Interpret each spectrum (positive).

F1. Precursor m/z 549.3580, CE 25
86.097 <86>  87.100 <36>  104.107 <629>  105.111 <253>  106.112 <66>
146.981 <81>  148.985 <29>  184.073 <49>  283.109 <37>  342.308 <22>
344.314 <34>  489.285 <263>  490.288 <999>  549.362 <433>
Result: Losses from the precursor: C3H9N to 490.288. Low-mass fragments fit 104.107 C5H14NO+, 86.097 C5H12N+. No confident formula. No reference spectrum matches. Observed at 166 s.

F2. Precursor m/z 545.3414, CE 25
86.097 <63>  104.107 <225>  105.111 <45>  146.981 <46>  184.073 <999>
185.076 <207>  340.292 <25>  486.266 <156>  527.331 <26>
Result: Tentatively the lipid LPC 20:4 (C28H50NO7P, [M+H]+). The selected precursor is its M+1 isotope peak. Observed at 167 s.

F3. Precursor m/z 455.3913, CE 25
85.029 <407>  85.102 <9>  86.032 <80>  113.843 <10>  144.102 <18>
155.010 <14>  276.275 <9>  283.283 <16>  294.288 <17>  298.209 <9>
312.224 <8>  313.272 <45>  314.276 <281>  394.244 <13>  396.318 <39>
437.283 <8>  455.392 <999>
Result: Composition C27H52NO4+; not identified further. The selected precursor is its M+1 isotope peak. Observed at 167 s.

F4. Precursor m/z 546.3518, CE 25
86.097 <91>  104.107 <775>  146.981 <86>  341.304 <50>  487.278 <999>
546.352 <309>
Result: Likely the lipid LPC 18:0 (C26H54NO7P, [M+Na]+). Observed at 167 s.

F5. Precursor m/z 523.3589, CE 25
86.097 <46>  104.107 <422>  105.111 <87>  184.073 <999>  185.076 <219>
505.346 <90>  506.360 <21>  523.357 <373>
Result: Composition C26H53NO7P+; not identified further. Class: Glycerophospholipids. The selected precursor is its M+1 isotope peak. Observed at 169 s.

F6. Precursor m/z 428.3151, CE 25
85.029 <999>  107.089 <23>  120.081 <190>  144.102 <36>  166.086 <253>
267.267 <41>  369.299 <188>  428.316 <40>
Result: Tentative formulas, best first: C27H42NO3+, score 0.91. If right, neutral C27H41NO3, [M+H]+. If C27H42NO3+: fragments: 166.086 C9H12NO2+, 120.081 C8H10N+, 85.029 C4H5O2+. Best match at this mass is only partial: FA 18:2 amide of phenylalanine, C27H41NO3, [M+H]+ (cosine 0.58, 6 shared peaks). The spectrum may be mixed. Observed at 169 s.

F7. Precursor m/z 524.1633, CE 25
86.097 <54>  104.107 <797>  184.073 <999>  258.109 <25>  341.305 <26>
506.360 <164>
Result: Low-mass fragments fit 104.107 C5H14NO+, 86.097 C5H12N+. Tentative formulas, best first: C24H27N3NaO9+, score 0.30. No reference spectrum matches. The spectrum may be mixed. Observed at 169 s.

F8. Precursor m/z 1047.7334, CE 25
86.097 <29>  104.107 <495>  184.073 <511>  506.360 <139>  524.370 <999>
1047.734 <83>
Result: Composition C52H109N2O14P2+; not identified further. Class: Glycerophospholipids. Observed at 170 s.
Annotated peaks: m/z 104.107 C5H14NO+; m/z 184.073 C5H15NO4P+; m/z 506.360 C26H53NO6P+; m/z 1047.734 precursor

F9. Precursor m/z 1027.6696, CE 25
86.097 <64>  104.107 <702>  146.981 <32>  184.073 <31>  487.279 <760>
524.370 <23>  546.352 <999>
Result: Low-mass fragments fit 104.107 C5H14NO+, 86.097 C5H12N+. No confident formula. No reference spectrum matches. Observed at 170 s.

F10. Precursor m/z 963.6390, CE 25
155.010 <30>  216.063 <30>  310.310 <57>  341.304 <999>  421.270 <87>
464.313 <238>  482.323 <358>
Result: Composition C46H97N2O14P2+; not identified further. Observed at 171 s.

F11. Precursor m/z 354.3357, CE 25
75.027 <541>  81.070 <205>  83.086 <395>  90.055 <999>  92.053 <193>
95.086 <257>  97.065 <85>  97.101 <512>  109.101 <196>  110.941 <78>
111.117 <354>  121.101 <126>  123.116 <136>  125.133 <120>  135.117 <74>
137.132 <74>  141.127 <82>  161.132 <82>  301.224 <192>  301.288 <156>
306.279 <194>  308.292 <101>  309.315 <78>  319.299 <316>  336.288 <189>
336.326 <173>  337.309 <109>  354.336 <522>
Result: Ion C22H44NO2+, likely [M+H]+ of C22H43NO2; structure open. Observed at 171 s.
Annotated peaks: m/z 81.070 C6H9+; m/z 83.086 C6H11+; m/z 90.055 C3H8NO2+; m/z 95.086 C7H11+; m/z 97.065 C6H9O+; m/z 97.101 C7H13+; m/z 109.101 C8H13+; m/z 111.117 C8H15+; m/z 121.101 C9H13+; m/z 123.116 C9H15+; m/z 125.133 C9H17+; m/z 135.117 C10H15+; m/z 137.132 C10H17+; m/z 141.127 C9H17O+; m/z 161.132 C12H17+; m/z 306.279 C20H36NO+; m/z 309.315 C21H41O+; m/z 319.299 C22H39O+; m/z 336.326 C22H42NO+; m/z 354.336 precursor

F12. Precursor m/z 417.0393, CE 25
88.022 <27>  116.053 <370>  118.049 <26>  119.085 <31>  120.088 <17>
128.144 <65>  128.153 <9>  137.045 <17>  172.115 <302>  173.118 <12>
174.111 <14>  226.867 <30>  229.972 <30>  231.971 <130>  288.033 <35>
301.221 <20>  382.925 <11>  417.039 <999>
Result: Low-mass fragments fit 128.144 C8H18N+, 119.085 C9H11+. No confident formula. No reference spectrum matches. Observed at 171 s.

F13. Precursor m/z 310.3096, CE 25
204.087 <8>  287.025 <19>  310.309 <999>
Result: Tentative composition C20H40NO+. Possibly formed in the source. Observed at 175 s.

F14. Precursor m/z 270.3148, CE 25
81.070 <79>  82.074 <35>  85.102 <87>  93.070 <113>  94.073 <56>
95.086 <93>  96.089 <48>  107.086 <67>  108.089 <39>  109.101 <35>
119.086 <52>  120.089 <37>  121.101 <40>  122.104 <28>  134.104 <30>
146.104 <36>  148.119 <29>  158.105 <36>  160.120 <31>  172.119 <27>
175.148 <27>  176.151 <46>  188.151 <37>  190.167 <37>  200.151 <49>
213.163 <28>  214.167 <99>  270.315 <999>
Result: Tentative composition C18H40N+. The spectrum may be mixed. Observed at 175 s.

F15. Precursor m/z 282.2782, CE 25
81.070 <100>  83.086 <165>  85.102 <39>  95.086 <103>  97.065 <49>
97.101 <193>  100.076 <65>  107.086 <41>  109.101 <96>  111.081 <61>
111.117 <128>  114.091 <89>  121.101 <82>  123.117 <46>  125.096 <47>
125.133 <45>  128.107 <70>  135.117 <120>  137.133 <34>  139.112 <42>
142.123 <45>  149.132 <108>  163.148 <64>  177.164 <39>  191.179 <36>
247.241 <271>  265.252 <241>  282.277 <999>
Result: Composition C18H36NO+; not identified further. Class: Fatty Acyls. Observed at 175 s.
Annotated peaks: m/z 81.070 C6H9+; m/z 83.086 C6H11+; m/z 85.102 C6H13+; m/z 95.086 C7H11+; m/z 97.065 C6H9O+; m/z 97.101 C7H13+; m/z 100.076 C5H10NO+; m/z 107.086 C8H11+; m/z 109.101 C8H13+; m/z 111.081 C7H11O+; m/z 111.117 C8H15+; m/z 114.091 C6H12NO+; m/z 121.101 C9H13+; m/z 123.117 C9H15+; m/z 125.096 C8H13O+; m/z 125.133 C9H17+; m/z 128.107 C7H14NO+; m/z 135.117 C10H15+; m/z 137.133 C10H17+; m/z 139.112 C9H15O+; m/z 142.123 C8H16NO+; m/z 149.132 C11H17+; m/z 282.277 precursor

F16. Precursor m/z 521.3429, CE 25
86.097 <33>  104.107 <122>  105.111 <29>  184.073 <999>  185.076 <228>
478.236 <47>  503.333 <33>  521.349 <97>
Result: Tentatively the lipid LPC 18:2 (C26H50NO7P, [M+H]+). The selected precursor is its M+1 isotope peak. Observed at 176 s.

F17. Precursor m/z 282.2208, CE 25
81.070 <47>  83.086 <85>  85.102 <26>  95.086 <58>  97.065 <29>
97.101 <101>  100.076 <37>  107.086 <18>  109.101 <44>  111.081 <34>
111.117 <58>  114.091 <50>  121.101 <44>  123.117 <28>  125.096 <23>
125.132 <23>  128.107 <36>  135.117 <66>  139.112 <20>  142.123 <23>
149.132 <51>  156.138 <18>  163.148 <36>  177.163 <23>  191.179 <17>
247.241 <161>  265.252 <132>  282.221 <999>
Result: Tentative composition C20H28N+. The call may need more than this one scan. The spectrum may be mixed. Observed at 176 s.
Annotated peaks: m/z 81.070 C6H9+; m/z 83.086 C6H11+; m/z 85.102 C6H13+; m/z 95.086 C7H11+; m/z 97.101 C7H13+; m/z 107.086 C8H11+; m/z 109.101 C8H13+; m/z 111.117 C8H15+; m/z 121.101 C9H13+; m/z 123.117 C9H15+; m/z 125.132 C9H17+; m/z 135.117 C10H15+; m/z 149.132 C11H17+; m/z 163.148 C12H19+; m/z 177.163 C13H21+; m/z 191.179 C14H23+; m/z 282.221 precursor

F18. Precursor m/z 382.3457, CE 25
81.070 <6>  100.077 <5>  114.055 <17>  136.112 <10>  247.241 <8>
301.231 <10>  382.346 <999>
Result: Tentative composition C27H44N+. This scan alone may not settle the call. Observed at 177 s.

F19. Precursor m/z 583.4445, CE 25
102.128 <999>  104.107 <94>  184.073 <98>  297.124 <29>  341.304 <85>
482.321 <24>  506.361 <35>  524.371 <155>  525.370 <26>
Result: Low-mass fragments fit 104.107 C5H14NO+, 102.128 C6H16N+. Tentative formulas, best first: C29H64N2O7P+, score 0.25. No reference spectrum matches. Observed at 177 s.

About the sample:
Acquired on: Thermo Q Exactive Plus Orbitrap
Run details: run type: pooled QC; method: positive mode, reversed phase C18; chromatography: Reversed phase; ACQUITY UPLC CSH C18 (100 x 2.1mm,1.7um); material: Liver
Project: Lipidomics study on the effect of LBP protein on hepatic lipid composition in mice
